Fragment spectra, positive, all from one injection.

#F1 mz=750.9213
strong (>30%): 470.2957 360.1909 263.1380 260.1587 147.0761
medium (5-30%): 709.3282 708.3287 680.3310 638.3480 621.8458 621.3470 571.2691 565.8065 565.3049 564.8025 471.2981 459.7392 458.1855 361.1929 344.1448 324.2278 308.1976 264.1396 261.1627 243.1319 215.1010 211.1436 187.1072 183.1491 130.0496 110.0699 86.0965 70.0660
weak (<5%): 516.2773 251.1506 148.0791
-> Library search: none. No confident formula. Low-mass fragments fit 147.0761 C5H11N2O3+, 130.0496 C5H8NO3+, 86.0965 C5H12N+. Retention 4.9 min.

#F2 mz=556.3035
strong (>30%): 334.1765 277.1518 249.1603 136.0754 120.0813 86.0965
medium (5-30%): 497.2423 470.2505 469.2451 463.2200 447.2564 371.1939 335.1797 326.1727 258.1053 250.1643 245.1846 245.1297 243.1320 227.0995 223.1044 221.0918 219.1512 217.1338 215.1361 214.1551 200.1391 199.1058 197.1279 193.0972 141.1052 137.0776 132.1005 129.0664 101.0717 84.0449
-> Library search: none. No confident formula. Low-mass fragments fit 120.0813 C8H10N+, 101.0717 C4H9N2O+, 86.0965 C5H12N+, 84.0449 C4H6NO+. Commonly read as 120.0813 (phenylalanine immonium), 86.0965 (leucine or isoleucine immonium), though other structures fit. Retention 4.9 min.

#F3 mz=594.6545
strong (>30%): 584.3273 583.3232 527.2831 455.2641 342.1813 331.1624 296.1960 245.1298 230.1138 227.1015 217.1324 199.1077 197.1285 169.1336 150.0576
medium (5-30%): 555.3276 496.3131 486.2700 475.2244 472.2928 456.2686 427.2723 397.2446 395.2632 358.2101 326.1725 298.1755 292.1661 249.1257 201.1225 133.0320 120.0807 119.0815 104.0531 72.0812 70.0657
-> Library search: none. No confident formula. Low-mass fragments fit 169.1336 C9H17N2O+, 120.0807 C8H10N+, 119.0815 C4H11N2O2+, 72.0812 C4H10N+, 70.0657 C4H8N+. Commonly read as 120.0807 (phenylalanine immonium), though other structures fit. Retention 4.9 min.

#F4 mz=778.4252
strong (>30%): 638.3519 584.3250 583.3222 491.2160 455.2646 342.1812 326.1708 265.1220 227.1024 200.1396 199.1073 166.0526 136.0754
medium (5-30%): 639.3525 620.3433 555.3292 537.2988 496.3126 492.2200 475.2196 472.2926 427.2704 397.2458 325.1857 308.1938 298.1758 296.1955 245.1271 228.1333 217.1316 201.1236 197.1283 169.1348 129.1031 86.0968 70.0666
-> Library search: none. No confident formula. Low-mass fragments fit 86.0968 C5H12N+. Commonly read as 86.0968 (leucine or isoleucine immonium), though other structures fit. Retention 5.0 min.

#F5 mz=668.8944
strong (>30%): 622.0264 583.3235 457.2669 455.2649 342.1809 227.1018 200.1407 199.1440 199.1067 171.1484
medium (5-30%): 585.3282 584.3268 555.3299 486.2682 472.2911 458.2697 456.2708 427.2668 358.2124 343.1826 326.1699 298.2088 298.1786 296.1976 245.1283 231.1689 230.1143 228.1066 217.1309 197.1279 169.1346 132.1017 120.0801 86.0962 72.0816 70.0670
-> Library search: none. No confident formula. Low-mass fragments fit 120.0801 C8H10N+, 86.0962 C5H12N+, 72.0816 C4H10N+. Commonly read as 120.0801 (phenylalanine immonium), though other structures fit. Retention 5.0 min.

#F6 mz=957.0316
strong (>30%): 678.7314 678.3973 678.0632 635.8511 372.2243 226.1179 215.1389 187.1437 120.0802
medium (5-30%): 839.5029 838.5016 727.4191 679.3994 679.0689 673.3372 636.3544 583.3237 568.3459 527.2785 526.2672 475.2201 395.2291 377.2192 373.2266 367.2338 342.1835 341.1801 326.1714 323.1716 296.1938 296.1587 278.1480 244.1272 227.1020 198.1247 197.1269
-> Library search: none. No confident formula. Low-mass fragments fit 120.0802 C8H10N+. Commonly read as 120.0802 (phenylalanine immonium), though other structures fit. Retention 5.0 min.

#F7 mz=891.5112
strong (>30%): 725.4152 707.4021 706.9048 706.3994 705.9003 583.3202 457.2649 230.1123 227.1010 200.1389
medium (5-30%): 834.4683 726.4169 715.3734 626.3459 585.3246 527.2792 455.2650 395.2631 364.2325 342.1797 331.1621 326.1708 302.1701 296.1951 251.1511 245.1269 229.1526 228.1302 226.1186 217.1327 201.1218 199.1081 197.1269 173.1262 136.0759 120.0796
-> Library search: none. No confident formula. Low-mass fragments fit 136.0759 C8H10NO+. Commonly read as 136.0759 (tyrosine immonium), though other structures fit. Retention 5.0 min.

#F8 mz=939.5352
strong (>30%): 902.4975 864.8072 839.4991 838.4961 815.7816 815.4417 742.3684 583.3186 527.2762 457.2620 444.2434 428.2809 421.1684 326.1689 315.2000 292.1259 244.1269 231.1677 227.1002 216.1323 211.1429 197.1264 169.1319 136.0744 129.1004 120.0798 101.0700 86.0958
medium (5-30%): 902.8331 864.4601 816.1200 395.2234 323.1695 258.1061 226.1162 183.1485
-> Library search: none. No confident formula. Low-mass fragments fit 120.0798 C8H10N+, 101.0700 C4H9N2O+, 86.0958 C5H12N+. Commonly read as 120.0798 (phenylalanine immonium), 86.0958 (leucine or isoleucine immonium), though other structures fit. Retention 5.1 min.

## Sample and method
Source given for the study: food fermentation metagenome
MS platform: maXis
Study design: Untargeted metabolomics of a wide range of commercial cheeses from the Global FoodOmics project, extracted with ethanol. The design compares cheese types and styles, with blanks and standards as controls.
Preparation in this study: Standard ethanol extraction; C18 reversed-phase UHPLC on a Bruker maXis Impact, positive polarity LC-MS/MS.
Extract: ethanol
Method: C18 RP-UHPLC, positive, maXis Impact
Material: bloomy cheese
Food category: Cheese_cow_soft_bloomy
Dataset: GFOP - Food - Plate7 cheese
Tags: Global FoodOmics Food cheese untargeted
